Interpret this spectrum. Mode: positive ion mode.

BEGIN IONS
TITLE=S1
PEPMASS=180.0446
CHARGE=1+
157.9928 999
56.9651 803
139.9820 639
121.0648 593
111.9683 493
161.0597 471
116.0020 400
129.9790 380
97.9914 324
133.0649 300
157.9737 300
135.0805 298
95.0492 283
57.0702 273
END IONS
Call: No confident formula. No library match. It comes off at 2.5 min.

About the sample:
Instrument: Q Exactive
Study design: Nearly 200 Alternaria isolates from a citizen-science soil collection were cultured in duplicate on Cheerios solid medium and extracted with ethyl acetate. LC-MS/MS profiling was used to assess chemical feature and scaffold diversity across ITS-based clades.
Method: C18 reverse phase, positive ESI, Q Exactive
Run type: blank
Data set: Chemical and Genetic Fungal Diversity
